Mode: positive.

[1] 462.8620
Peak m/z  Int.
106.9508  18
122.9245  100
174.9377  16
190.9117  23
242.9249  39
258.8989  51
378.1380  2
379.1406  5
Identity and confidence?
Reads as inorganic or metal-containing ion. Elutes at 105 s.

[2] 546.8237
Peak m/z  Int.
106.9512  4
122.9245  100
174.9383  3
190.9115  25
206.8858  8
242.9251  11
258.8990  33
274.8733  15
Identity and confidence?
Reads as inorganic or metal-containing ion. Elutes at 105 s.

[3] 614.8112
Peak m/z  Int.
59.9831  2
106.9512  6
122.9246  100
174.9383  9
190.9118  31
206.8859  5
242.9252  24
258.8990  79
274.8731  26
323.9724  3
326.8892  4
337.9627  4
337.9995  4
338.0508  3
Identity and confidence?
Reads as inorganic or metal-containing ion. Elutes at 106 s.

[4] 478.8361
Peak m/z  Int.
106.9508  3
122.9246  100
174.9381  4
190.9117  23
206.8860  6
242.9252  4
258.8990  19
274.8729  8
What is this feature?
Reads as inorganic or metal-containing ion. Elutes at 106 s.

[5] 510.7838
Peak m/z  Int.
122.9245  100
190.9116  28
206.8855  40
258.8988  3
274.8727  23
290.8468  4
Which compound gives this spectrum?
Reads as inorganic or metal-containing ion. Elutes at 106 s.

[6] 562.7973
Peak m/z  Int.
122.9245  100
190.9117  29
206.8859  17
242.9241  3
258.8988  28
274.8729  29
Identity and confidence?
Reads as inorganic or metal-containing ion. Elutes at 106 s.

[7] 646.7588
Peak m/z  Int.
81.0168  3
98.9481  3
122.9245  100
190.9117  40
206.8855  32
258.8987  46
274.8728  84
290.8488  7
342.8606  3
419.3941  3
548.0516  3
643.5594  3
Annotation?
Reads as inorganic or metal-containing ion. Elutes at 106 s.

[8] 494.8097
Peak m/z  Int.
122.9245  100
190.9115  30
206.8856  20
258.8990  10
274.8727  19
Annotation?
Reads as inorganic or metal-containing ion. Elutes at 107 s.

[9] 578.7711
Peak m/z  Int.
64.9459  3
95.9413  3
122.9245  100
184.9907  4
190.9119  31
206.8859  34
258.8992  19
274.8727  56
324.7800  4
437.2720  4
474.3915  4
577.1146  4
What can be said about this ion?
Reads as inorganic or metal-containing ion. Elutes at 107 s.

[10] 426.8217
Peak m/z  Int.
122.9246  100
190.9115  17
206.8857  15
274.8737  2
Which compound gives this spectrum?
Reads as inorganic or metal-containing ion. Elutes at 107 s.

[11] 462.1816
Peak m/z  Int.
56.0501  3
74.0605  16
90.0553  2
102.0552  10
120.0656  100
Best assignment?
Tentative formulas, best first: C16H32NO14+, score 0.70; C29H24N3O3+, score 0.15; C27H29NO4P+, score 0.09. Small ions: 120.0656 C4H10NO3+, 102.0552 C4H8NO2+, 74.0605 C3H8NO+. Elutes at 110 s.

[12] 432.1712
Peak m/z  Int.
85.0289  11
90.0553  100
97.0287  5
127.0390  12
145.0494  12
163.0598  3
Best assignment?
Tentative formulas, best first: C15H30NO13+, score 0.89. Assuming C15H30NO13+: fragments: 145.0494 C6H9O4+, 127.0390 C6H7O3+, 97.0287 C5H5O2+, 85.0289 C4H5O2+. Elutes at 110 s.

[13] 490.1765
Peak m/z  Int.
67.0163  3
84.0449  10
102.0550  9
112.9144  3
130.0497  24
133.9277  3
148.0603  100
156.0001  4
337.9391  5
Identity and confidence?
Probably not a sample metabolite as such: magnesium adduct ion, MgC17H30N4O11+. Elutes at 111 s.

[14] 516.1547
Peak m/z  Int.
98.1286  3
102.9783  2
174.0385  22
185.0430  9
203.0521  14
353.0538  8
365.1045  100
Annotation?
No annotation. Elutes at 112 s.

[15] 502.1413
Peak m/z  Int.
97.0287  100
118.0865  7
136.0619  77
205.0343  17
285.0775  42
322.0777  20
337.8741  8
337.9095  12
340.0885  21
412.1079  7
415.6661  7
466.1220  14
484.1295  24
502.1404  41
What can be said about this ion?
Precursor loses 2 H2O to 466.1220, C6H10O5 to 340.0885, C6H12O6 to 322.0777. Small ions: 136.0619 C5H6N5+, 118.0865 C5H12NO2+, 97.0287 C5H5O2+. Commonly read as 136.0619 (protonated adenine), though other structures fit. Elutes at 113 s.

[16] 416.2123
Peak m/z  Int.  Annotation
61.0291  2
69.0341  3
85.0288  79  C4H5O2+
91.0393  8  C3H7O3+
97.0287  14  C5H5O2+
99.0442  2
109.0285  4  C6H5O2+
127.0390  36  C6H7O3+
145.0493  100  C6H9O4+
163.0599  36  C6H11O5+
237.1328  4  C10H21O6+
Best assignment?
[M+NH4]+ of C16H30O11; a weak lead is CCCCOC1OC(CO)C(OC2OC(CO)C(O)C(O)C2O)C(O)C1O or something close to it. Elutes at 158 s.
Structure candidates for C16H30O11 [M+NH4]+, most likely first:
CCCCOC1OC(CO)C(OC2OC(CO)C(O)C(O)C2O)C(O)C1O: 34%
something else: 66%

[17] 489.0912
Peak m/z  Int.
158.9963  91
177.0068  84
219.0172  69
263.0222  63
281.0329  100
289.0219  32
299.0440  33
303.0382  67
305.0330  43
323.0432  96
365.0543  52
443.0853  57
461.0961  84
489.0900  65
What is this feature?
Reads as metal adduct ion. Elutes at 181 s.

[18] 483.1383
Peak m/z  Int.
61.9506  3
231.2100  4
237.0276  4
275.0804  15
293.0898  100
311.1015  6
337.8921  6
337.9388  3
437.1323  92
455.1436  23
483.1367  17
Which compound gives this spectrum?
Tentative formulas, best first: C24H28BrN4O2+, score 0.16. Precursor loses CO to 455.1436, CH2O2 to 437.1323. Elutes at 196 s.

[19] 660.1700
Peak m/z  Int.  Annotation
145.0606  100  C5H9N2O3+
195.0112  6  C9H7O3S+
199.0705  9  C8H11N2O4+
211.0711  18  C9H11N2O4+
236.0365  6
264.0319  33
274.1009  8  C14H16N3OS+
337.9001  8
393.0731  13  C14H19NO10S+•
468.9094  6
503.1575  5  C22H31O11S+
554.2403  6
585.1366  6  C24H29N2O13S+ (C2H5NO2 lost)
660.1677  10  precursor
What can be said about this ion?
Ion formula probably C26H34N3O15S+. Elutes at 197 s.
Structure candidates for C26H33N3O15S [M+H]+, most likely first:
NC(CCC(=O)NC(CSc1c(C=CC(=O)OC2CC(O)(C(=O)O)CC(O)C2O)ccc(O)c1O)C(=O)NCC(=O)O)C(=O)O (in silico): 6%
NC(CCC(=O)NC(CSc1cc(C=CC(=O)OC2CC(O)(C(=O)O)CC(O)C2O)cc(O)c1O)C(=O)NCC(=O)O)C(=O)O (in silico): 4%
something else: 90%

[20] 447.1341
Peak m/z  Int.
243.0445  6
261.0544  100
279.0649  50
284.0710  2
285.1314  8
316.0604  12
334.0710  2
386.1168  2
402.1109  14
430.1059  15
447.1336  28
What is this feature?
Tentative formulas, best first: C20H23N4O6S+, score 0.32. Elutes at 199 s.

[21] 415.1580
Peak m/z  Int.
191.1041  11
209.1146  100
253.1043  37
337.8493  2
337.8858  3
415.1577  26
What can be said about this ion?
Tentative formulas, best first: C17H28NaO10+, score 0.13. Precursor loses C6H10O5 to 253.1043. Elutes at 200 s.

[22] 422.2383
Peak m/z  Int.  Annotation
50.0626  5
78.9368  6
107.0859  26  C8H11+
123.0805  23  C8H11O+
133.1013  26  C10H13+
151.1117  100  C10H15O+
158.8071  7
161.0957  16  C11H13O+
170.8244  7
179.1064  66  C11H15O2+
197.1167  46  C11H17O3+
What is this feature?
Ion formula probably C19H36NO9+. Elutes at 207 s.

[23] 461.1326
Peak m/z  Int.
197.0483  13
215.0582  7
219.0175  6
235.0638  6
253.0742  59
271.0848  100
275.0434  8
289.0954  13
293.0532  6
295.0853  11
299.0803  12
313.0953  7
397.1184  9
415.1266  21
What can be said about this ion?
Reads as metal adduct ion. Elutes at 208 s.

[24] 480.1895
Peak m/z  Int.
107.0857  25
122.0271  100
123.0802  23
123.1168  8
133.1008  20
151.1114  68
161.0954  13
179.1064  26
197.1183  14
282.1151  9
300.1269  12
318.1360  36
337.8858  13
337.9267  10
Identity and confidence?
Precursor loses C6H10O5 to 318.1360, C6H12O6 to 300.1269. Small ions: 133.1008 C10H13+, 123.1168 C9H15+, 123.0802 C8H11O+, 107.0857 C8H11+. Elutes at 210 s.

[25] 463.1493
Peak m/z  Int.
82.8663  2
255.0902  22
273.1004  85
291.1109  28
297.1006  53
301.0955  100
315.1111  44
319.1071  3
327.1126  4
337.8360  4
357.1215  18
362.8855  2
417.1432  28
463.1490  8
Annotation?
Reads as metal adduct ion. Elutes at 212 s.

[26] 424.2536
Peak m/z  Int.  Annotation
59.9333  3
70.8939  4
85.0653  48  C5H9O+
181.1220  100  C11H17O2+
199.1318  11
217.1433  9  C11H21O4+
233.8523  5
250.2286  6
290.2037  5
313.7260  5
337.8445  10
363.0296  4
What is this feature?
Ion formula probably C19H38NO9+. This ion alone may not settle the call. Elutes at 212 s.

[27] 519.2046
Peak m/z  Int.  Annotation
69.9212  2
156.1957  2
180.0945  2
213.1088  16  C9H18NaO4+
225.7853  3
267.0825  3
297.7696  3
329.0473  4  C11H14NaO10+
329.0839  61  C12H18NaO9+
519.2037  100  precursor
Best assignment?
Ion formula probably C21H36NaO13+. Elutes at 224 s.

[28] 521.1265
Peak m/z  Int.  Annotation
131.0491  11  C9H7O+
162.1948  6
163.0755  6  C10H11O2+
299.7093  6
301.7161  6
359.0729  100  C16H16NaO8+
521.1262  21  precursor
Best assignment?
Ion formula probably C22H26NaO13+. Elutes at 226 s.
Structure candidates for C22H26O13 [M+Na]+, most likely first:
COC(=O)c1cc(O)c(=O)c2c(O)c(O)c(OCCCOC3OC(CO)C(O)C(O)C3O)cc2c1: 12%
something else: 88%

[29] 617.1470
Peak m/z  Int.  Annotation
56.9477  5
128.0787  6
479.0955  18
497.1056  25  C23H22NaO11+
509.1018  26
527.1154  18  C24H24NaO12+ (C3H6O3 lost)
563.1148  13
581.1259  40
599.1361  100  C27H28NaO14+ (H2O lost)
617.1458  63  precursor
Which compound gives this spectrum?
[M+Na]+ of C27H30O15, probably Vicenin 2, O=c1cc(-c2ccc(O)cc2)oc2c(C3OC(CO)C(O)C(O)C3O)c(O)c(C3OC(CO)C(O)C(O)C3O)c(O)c12. Class: Flavonoids. Elutes at 227 s.
Structure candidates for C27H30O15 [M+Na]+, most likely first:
Vicenin 2, O=c1cc(-c2ccc(O)cc2)oc2c(C3OC(CO)C(O)C(O)C3O)c(O)c(C3OC(CO)C(O)C(O)C3O)c(O)c12: 82%
O=c1c(-c2ccc(O)cc2)coc2c(C3OC(CO)C(O)C(O)C3O)c(O)c(C3OC(CO)C(O)C(O)C3O)c(O)c12: 4%
something else: 14%

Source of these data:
Organism: Aglaonema commutatum
MS platform: Orbitrap Fusion
This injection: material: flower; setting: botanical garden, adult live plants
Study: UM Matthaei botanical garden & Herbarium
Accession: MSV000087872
